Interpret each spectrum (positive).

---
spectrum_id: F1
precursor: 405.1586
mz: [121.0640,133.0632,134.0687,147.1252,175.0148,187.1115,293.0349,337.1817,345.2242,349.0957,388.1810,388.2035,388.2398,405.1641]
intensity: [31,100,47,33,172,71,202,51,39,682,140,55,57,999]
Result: Candidate ion formulas, none certain: C19H25N4O4S+ (63% of fragment height). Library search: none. tR 59 s.

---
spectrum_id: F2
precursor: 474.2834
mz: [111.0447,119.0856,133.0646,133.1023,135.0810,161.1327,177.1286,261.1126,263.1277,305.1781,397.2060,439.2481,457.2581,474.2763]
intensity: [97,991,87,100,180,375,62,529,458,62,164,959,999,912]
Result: Losses from the precursor: NH3 to 457.2581, H2O + NH3 to 439.2481. Fragments with one fitting formula: 161.1327 C12H17+, 133.1023 C10H13+, 119.0856 C9H11+. No formula scored well. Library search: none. tR 62 s.

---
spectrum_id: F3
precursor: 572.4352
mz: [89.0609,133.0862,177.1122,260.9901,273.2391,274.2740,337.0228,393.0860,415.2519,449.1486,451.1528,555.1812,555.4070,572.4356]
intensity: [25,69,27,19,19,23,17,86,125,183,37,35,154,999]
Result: Composition C28H62NO10+; not identified further. tR 65 s.

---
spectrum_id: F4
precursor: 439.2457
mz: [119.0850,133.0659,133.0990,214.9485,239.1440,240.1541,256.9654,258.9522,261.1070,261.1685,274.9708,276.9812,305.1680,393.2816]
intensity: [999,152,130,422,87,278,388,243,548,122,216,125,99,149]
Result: No formula scored well. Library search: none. tR 62 s.

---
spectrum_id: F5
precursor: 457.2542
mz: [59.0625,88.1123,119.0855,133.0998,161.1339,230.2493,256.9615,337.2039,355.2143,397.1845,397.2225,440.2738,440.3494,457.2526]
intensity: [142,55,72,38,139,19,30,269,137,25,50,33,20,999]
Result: Fragments with one fitting formula: 161.1339 C12H17+, 119.0855 C9H11+, 88.1123 C5H14N+. No formula scored well. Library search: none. tR 62 s.

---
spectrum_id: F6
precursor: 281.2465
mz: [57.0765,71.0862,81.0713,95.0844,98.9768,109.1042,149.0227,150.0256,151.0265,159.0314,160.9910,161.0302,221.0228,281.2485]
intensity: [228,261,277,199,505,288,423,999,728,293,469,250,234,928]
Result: Tentative composition C18H33O2+. Some main peaks are unassigned, so the spectrum may be mixed. tR 66 s.

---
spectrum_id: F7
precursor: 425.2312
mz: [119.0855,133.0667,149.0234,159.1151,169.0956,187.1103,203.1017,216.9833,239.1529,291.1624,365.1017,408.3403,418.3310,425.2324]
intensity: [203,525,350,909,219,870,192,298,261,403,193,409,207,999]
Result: Tentative composition C26H33O5+. This scan alone may not settle the call. tR 69 s.

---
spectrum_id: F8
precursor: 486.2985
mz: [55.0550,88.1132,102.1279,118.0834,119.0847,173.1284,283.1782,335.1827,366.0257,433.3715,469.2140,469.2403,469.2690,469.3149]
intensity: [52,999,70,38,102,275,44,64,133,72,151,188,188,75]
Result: Fragments with one fitting formula: 102.1279 C6H16N+, 88.1132 C5H14N+, 55.0550 C4H7+. No formula scored well. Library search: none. tR 62 s.

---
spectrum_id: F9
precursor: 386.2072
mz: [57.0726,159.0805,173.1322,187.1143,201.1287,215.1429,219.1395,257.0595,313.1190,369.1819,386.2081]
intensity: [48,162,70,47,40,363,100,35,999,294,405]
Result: Losses from the precursor: NH3 to 369.1819. Candidate ion formulas, none certain: C21H28N3O4+ (83% of fragment height); C16H33N3NaO4S+ (90% of fragment height). Under C21H28N3O4+: fragments: 369.1819 C21H25N2O4+, 313.1190 C17H17N2O4+, 219.1395 C14H19O2+, 215.1429 C15H19O+, 173.1322 C13H17+, 159.0805 C11H11O+. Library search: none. tR 67 s.

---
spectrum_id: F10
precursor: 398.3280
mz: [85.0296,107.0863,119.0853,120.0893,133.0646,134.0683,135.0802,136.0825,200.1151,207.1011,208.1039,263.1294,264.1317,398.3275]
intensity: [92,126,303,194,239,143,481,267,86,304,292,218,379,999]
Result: Tentative composition C23H44NO4+. tR 69 s.

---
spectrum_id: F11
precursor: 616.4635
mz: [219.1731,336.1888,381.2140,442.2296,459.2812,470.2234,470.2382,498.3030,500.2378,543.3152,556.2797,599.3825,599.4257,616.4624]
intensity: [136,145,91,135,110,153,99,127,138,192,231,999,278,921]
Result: Tentative composition C30H66NO11+. This scan alone may not settle the call. tR 68 s.

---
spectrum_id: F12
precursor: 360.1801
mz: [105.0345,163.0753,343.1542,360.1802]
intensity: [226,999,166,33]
annotation: ["C7H5O+","C10H11O2+ loss of C10H15NO3","C20H23O5+ loss of NH3","precursor"]
Result: [M+NH4]+ of C20H22O5; a weak lead is Di(propylene glycol) dibenzoate, CC(COCC(C)OC(=O)c1ccccc1)OC(=O)c1ccccc1 or something close to it. Estimated probability 0.58. tR 61 s.
Possible structures for C20H22O5 [M+NH4]+ (probability): 0.40 Di(propylene glycol) dibenzoate, CC(COCC(C)OC(=O)c1ccccc1)OC(=O)c1ccccc1; 0.08 3-(3-benzoyloxypropoxy)propyl benzoate, O=C(OCCCOCCCOC(=O)c1ccccc1)c1ccccc1; 0.04 2-(2-benzoyloxypropoxy)propyl benzoate, CC(COC(=O)c1ccccc1)OCC(C)OC(=O)c1ccccc1; 0.03 2-(1-benzoyloxypropan-2-yloxy)propyl benzoate, CC(COC(=O)c1ccccc1)OC(C)COC(=O)c1ccccc1; 0.45 something else

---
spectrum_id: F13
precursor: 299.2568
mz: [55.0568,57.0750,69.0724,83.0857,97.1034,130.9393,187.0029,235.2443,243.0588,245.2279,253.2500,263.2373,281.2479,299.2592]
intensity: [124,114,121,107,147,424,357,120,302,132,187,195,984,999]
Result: Composition C18H35O3+; not identified further. This scan alone may not settle the call. tR 61 s.

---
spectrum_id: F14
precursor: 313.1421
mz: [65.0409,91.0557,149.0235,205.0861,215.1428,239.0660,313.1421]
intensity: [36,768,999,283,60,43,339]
annotation: [null,null,"C8H5O3+ loss of C11H16O","C12H13O3+ loss of C7H8O","C15H19O+ loss of C4H2O3",null,"precursor"]
Result: [M+H]+ of C19H20O4; probably Benzyl butyl phthalate, CCCCOC(=O)c1ccccc1C(=O)OCc1ccccc1 or a near isomer. Likely class: Benzene and substituted derivatives. Estimated probability 0.81. tR 66 s.
Possible structures for C19H20O4 [M+H]+ (probability): 0.45 Benzyl butyl phthalate, CCCCOC(=O)c1ccccc1C(=O)OCc1ccccc1; 0.55 something else

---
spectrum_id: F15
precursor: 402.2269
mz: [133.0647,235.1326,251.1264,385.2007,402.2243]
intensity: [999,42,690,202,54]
annotation: ["C9H9O+","C14H19O3+ loss of C9H13NO2",null,"C23H29O5+ loss of NH3","precursor"]
Result: Tentative composition C23H32NO5+. Estimated probability 0.67. tR 59 s.

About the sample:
Sample origin: Rattus norvegicus
Study design: Plasma metabolomics of high and low capacity running rats fed ad libitum or calorie restricted (40%) for one year. Animals were sampled fed or fasted. The aim is to link caloric restriction effects to intrinsic oxidative capacity.
Sample metadata: time: 52 weeks of diet; treatment: caloric restriction 40%; material: plasma; feeding state: Fed; genotype: high capacity runner; method: reversed phase LC-QTOF
Title: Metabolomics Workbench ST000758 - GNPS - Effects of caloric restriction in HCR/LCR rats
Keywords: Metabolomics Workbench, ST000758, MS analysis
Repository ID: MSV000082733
